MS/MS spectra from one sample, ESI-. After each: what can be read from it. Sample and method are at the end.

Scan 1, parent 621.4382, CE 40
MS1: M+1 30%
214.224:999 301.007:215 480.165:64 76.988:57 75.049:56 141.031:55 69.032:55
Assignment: Best ion formula, uncertain: C36H61O8-. A better scan would help confirm this. Much of the strong signal is not assigned to this ion. tR 557 s.

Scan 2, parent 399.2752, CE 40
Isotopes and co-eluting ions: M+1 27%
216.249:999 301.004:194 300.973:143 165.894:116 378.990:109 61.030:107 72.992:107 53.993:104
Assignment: Best ion formula, uncertain: C22H39O6-. Much of the strong signal is not assigned to this ion. tR 557 s.

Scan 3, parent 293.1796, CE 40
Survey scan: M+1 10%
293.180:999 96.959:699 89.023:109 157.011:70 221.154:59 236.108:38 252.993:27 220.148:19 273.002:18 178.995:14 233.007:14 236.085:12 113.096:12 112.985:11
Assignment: Tentative formulas, best first: C14H29O4S- (score 0.61, explains 55%). Top candidate: [M-H]- of C14H30O4S. Assuming C14H29O4S-: assigned ions: 96.959 HO4S-, 89.023 C3H5O3-. tR 557 s.

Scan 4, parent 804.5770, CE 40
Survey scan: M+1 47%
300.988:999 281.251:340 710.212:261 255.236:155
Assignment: Composition C43H83NO10P-; not identified further. tR 557 s.

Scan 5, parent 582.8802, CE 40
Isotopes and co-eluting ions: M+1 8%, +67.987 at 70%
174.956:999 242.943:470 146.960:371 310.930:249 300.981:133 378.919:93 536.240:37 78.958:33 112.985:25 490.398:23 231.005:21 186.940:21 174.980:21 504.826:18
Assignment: Likely inorganic or metal-containing ion. Estimated probability 0.80. tR 558 s.

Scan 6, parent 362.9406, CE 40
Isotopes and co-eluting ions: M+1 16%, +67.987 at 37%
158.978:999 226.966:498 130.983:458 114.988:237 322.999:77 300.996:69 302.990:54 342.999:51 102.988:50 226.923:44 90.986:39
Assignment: Likely inorganic or metal-containing ion. Estimated probability 0.80. tR 558 s.

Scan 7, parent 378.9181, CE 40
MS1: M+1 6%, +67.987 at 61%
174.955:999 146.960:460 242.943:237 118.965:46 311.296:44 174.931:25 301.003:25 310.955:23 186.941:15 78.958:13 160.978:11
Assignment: Likely inorganic or metal-containing ion. Estimated probability 0.80. tR 558 s.

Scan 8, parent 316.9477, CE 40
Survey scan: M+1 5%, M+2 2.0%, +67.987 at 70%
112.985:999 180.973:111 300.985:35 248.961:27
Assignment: Likely salt cluster ion: C5HO6F6Na2-. Estimated probability 0.95. tR 559 s.

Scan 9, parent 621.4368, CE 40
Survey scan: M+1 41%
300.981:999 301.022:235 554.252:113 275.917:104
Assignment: Best ion formula, uncertain: C36H61O8-. A better scan would help confirm this. Much of the strong signal is not assigned to this ion. tR 560 s.

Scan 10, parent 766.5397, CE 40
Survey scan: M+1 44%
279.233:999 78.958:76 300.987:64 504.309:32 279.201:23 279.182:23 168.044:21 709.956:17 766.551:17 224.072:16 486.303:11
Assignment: Composition C43H77NO8P-; not identified further. A better scan would help confirm this. tR 560 s.

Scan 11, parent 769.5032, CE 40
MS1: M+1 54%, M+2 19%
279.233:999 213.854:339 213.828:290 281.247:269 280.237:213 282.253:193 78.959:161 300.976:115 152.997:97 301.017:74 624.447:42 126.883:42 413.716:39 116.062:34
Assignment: Likely formula C42H75O10P ([M-H]-, ion C42H74O10P-). tR 561 s.

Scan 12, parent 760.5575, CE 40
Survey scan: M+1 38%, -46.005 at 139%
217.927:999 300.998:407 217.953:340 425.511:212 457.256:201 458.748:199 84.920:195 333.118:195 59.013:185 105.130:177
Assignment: Best ion formula, uncertain: C41H78NO11-. Much of the strong signal is not assigned to this ion. tR 561 s.

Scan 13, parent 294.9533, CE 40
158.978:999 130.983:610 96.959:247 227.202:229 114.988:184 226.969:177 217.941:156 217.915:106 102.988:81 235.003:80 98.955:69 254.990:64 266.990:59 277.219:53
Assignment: Likely inorganic or metal-containing ion. Estimated probability 0.80. The spectrum may be mixed. tR 562 s.

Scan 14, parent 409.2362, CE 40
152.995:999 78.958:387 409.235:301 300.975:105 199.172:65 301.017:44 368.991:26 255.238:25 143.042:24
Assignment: A weak lead: LPA 16:0, C19H39O7P, [M-H]-. Estimated probability 0.54. The spectrum may be mixed. tR 563 s.
Annotated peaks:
  409.235 = C19H38O7P- precursor
  152.995 = C3H6O5P-
  78.958 = O3P-

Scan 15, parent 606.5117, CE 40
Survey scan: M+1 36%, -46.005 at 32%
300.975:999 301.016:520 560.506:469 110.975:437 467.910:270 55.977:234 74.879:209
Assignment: Best ion formula, uncertain: C37H68NO5-. A better scan would help confirm this. Much of the strong signal is not assigned to this ion. tR 563 s.

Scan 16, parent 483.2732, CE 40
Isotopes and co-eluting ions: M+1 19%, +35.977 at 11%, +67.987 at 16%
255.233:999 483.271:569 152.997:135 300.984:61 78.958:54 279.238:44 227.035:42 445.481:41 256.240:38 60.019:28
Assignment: Composition C22H44O9P-; not identified further. A better scan would help confirm this. tR 565 s.

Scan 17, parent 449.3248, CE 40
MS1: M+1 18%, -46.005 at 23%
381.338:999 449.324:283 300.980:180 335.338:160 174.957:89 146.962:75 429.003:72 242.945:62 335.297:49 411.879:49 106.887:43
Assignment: Best ion formula, uncertain: C25H46NaO5-. This ion alone may not settle the call. tR 565 s.

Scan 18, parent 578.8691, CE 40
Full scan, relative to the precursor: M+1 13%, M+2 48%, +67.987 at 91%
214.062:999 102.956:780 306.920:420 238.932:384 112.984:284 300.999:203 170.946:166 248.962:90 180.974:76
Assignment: Likely inorganic or metal-containing ion. Estimated probability 0.80. tR 565 s.

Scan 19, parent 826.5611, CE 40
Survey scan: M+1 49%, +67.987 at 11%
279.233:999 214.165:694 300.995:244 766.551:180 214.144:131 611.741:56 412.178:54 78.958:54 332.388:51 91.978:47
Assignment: Composition C45H81NO10P-; not identified further. tR 566 s.

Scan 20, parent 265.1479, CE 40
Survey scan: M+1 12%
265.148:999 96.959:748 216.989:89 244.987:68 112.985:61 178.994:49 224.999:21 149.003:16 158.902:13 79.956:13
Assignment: Tentative formulas, best first: C12H25O4S- (score 0.36, explains 41%). tR 566 s.

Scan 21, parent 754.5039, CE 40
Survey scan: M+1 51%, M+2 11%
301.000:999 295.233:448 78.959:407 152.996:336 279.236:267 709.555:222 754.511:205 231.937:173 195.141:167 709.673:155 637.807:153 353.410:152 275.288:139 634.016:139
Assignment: Best ion formula, uncertain: C41H73NO9P-. tR 566 s.

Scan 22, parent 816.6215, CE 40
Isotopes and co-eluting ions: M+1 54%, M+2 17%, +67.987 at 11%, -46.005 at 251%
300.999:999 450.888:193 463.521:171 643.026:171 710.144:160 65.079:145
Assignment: Best ion formula, uncertain: C45H86NO11-. tR 566 s.

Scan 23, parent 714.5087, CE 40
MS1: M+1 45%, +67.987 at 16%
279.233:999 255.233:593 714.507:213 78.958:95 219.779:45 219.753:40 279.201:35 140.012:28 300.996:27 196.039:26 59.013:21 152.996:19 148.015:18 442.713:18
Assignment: Composition C39H73NO8P-; not identified further. A better scan would help confirm this. tR 566 s.

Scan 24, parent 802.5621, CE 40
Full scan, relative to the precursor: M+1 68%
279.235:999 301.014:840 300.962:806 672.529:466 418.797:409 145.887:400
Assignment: Best ion formula, uncertain: C43H81NO10P-. tR 567 s.

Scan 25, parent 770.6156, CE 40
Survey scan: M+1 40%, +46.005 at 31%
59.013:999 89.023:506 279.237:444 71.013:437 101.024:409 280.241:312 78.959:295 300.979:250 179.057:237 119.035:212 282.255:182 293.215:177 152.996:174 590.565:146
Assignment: Probably HexCer 38:1;O3, C44H85NO9, as [M-H]-. Estimated probability 0.82. tR 567 s.
Annotated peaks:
  590.565 = C42H72N- (loss of C2H12O9)
  179.057 = C9H9NO3-•
  119.035 = C4H7O4-
  101.024 = C4H5O3-
  89.023 = C3H5O3-
  71.013 = C3H3O2-
  59.013 = C2H3O2-

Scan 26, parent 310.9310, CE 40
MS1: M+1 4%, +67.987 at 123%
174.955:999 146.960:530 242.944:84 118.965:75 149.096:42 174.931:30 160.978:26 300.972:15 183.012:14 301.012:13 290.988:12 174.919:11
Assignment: Likely inorganic or metal-containing ion. Estimated probability 0.80. tR 568 s.

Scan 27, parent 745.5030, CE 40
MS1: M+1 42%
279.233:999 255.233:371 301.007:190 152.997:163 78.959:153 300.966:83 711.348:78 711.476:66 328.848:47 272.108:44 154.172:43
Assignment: Composition C40H74O10P-; not identified further. tR 568 s.

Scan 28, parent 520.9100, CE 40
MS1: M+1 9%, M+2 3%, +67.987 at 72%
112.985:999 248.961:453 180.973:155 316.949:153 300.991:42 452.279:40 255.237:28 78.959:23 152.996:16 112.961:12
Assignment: Likely inorganic or metal-containing ion. Estimated probability 0.80. tR 568 s.

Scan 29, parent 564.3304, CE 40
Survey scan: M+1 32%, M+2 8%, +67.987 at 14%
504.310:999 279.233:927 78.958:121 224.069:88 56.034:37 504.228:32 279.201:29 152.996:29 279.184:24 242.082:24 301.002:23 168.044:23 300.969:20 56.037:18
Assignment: Best ion formula, uncertain: C27H51NO9P-. This ion alone may not settle the call. tR 568 s.

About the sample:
Organism: Triticum aestivum
Acquired on: Thermo Q Exactive HF-X Orbitrap
Method: negative polarity, C18
Material: grain
Extract: 80% methanol
Strain: Zhengmai 7698
Sample: chromatography: Reversed phase; Thermo Hypersil GOLD C18 (100 x 2.1mm, 1.9um); cultivar: ZM7698
Title: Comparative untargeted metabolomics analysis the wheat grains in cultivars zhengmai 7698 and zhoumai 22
